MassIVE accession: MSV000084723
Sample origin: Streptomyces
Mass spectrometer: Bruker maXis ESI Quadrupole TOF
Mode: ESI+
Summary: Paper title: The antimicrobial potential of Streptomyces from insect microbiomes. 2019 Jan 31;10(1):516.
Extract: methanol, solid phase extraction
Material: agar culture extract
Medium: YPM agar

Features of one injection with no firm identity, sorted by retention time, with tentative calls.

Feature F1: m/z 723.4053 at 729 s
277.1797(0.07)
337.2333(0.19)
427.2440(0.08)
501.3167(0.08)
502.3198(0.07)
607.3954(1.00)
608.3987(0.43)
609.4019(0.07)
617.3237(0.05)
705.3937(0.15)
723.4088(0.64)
Tentative formulas, best first: C35H64O13P+ (100% of fragment height). If right, neutral C35H63O13P, [M+H]+. If C35H64O13P+: fragment formulas: 705.3937 C35H62O12P+, 607.3954 C31H60O9P+, 501.3167 C23H50O9P+, 427.2440 C19H40O8P+, 277.1797 C17H25O3+.

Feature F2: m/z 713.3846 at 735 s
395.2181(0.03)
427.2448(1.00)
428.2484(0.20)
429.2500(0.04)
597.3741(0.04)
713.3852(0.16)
[M+Na]+ of C38H58O11; best candidate, uncertain: Hygrolidin, CCC1OC(O)(C(C)C(O)C(C)C2OC(=O)C(C)=CC(C)=CC(C)C(O)C(C)CC(C)=CC=CC2OC)CC(OC(=O)C=CC(=O)O)C1C. (p = 0.61).
Candidates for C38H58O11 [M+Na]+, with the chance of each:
  Hygrolidin, CCC1OC(O)(C(C)C(O)C(C)C2OC(=O)C(C)=CC(C)=CC(C)C(O)C(C)CC(C)=CC=CC2OC)CC(OC(=O)C=CC(=O)O)C1C (61%)
  not listed (39%)

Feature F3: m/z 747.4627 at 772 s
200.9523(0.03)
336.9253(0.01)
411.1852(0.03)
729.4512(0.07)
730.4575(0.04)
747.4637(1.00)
Mass differences fit H2O to 729.4512. Tentative formulas, best first: C35H72O14P+ (100% of fragment height).

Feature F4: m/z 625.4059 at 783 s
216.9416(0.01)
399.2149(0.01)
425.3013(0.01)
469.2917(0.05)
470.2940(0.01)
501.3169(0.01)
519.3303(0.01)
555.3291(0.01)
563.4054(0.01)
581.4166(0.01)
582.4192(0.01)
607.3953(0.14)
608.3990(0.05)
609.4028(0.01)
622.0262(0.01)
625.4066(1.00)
Mass differences fit H2O to 607.3953. Tentative formulas, best first: C33H57N2O9+ (80% of fragment height).

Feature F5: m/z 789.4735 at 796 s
174.9550(0.01)
200.9530(0.01) "C2HO11+"
226.9559(0.01)
242.9400(0.01)
310.9295(0.02)
313.2155(0.01)
640.4268(0.01)
771.4659(0.03) "C42H68NaO11+ (loss of H2O)"
772.4680(0.02)
773.4693(0.01)
789.4753(1.00) "precursor"
Best ion formula, uncertain: C42H70NaO12+. (p = 0.53)
